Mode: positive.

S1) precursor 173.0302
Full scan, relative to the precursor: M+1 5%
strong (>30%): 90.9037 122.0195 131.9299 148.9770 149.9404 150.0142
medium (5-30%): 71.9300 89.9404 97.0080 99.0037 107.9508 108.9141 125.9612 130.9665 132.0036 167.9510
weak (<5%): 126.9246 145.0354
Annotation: Reads as inorganic or metal-containing ion. (p = 0.80). RT = 6.5 min CE 50.

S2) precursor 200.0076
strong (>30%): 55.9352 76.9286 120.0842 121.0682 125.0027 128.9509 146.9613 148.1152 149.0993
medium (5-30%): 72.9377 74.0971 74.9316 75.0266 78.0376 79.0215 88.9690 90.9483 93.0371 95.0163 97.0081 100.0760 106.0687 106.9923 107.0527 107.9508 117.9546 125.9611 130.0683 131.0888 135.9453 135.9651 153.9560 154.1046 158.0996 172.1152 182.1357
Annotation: Reads as inorganic or metal-containing ion. This scan alone may not settle the call. (p = 0.78) The spectrum may be mixed. RT = 6.6 min CE 50.

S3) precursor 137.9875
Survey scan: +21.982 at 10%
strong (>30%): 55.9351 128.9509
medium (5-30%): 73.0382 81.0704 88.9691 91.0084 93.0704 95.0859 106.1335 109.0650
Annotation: Reads as inorganic or metal-containing ion. (p = 0.80). RT = 6.6 min CE 50.

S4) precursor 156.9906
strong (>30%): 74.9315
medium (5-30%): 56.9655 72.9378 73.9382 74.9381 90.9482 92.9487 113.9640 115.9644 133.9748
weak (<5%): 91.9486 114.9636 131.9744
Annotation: Reads as inorganic or metal-containing ion. (p = 0.80) The spectrum may be mixed. RT = 6.7 min CE 50.

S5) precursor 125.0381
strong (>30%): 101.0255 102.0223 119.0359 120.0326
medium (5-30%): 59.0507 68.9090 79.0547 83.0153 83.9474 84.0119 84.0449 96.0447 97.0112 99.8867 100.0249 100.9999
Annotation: No annotation. The spectrum may be mixed. RT = 6.7 min CE 50.

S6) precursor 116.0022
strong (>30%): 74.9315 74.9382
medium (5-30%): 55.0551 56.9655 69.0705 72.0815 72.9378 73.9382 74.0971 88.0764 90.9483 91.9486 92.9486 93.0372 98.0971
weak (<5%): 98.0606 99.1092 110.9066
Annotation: Reads as inorganic or metal-containing ion. (p = 0.80) The spectrum may be mixed. RT = 6.7 min CE 50.

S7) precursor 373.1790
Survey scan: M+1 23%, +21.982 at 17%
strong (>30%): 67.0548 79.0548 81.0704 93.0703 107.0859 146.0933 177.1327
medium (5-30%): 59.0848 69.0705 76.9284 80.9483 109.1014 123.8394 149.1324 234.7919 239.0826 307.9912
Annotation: Tentative formulas, best first: C19H26N4O2P+ 0.18. RT = 6.7 min CE 50.

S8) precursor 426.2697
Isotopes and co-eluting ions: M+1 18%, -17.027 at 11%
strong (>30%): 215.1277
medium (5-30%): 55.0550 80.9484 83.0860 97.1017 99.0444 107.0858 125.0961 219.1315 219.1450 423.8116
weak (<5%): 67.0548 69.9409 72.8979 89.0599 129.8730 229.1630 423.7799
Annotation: Ion C19H40NO9+, likely [M+NH4]+ of C19H36O9; structure open. This scan alone may not settle the call. (p = 0.79). RT = 6.8 min CE 50.
Chance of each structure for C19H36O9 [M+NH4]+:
  O=C(O)CCCCCCCC(=O)OCCOCCOCCOCCOCCO (in silico) (0.15)
  something else (0.85)
Annotated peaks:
  55.0550: C4H7+
  83.0860: C6H11+
  97.1017: C7H13+
  99.0444: C5H7O2+
  107.0858: C8H11+
  125.0961: C8H13O+
  215.1277: C11H19O4+

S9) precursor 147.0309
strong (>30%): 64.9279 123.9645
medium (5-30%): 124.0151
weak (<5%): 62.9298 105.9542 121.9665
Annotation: Reads as inorganic or metal-containing ion. (p = 0.80) The spectrum may be mixed. RT = 6.8 min CE 50.

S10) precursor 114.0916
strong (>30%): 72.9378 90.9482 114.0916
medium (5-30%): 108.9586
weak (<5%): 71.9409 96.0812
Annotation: Tentative composition C6H12NO+. Some main peaks are unassigned, so the spectrum may be mixed. The spectrum may be mixed. RT = 6.8 min CE 50.

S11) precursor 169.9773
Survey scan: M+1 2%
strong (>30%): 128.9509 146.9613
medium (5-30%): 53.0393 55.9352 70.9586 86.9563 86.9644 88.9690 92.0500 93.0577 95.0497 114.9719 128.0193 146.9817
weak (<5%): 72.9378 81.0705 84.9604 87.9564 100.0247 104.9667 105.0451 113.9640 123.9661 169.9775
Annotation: Reads as inorganic or metal-containing ion. (p = 0.80). RT = 6.8 min CE 50.

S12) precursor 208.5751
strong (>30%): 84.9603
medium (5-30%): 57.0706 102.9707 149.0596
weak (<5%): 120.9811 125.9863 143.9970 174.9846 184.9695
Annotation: Reads as inorganic or metal-containing ion. (p = 0.80) The spectrum may be mixed. RT = 6.8 min CE 50.

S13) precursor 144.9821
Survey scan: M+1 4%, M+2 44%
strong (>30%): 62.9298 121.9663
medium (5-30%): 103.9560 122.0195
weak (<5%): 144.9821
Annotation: Reads as inorganic or metal-containing ion. (p = 0.80). RT = 6.8 min CE 50.

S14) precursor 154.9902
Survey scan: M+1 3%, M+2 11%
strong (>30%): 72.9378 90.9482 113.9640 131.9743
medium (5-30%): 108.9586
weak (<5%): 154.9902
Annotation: Reads as inorganic or metal-containing ion. (p = 0.80). RT = 6.8 min CE 50.

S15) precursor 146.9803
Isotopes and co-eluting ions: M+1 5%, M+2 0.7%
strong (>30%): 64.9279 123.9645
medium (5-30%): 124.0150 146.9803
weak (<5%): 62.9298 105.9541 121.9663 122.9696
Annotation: Reads as inorganic or metal-containing ion. (p = 0.80). RT = 6.8 min CE 50.

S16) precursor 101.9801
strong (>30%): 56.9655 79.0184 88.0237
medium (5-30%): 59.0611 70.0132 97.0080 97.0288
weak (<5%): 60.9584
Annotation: Not annotated. The spectrum may be mixed. RT = 6.8 min CE 50.

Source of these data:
Instrument: Thermo Q Exactive HF hybrid Orbitrap
Study design: Particulate metabolites were measured in surface seawater near the Hawaiian coast during a volcanic eruption. Stations differ in impact from lava-driven upwelling, with one station inside a phytoplankton bloom and another oligotrophic. The study asks how community metabolism differs between them.
Run type: pooled QC
Sample: material: Phytoplankton
Data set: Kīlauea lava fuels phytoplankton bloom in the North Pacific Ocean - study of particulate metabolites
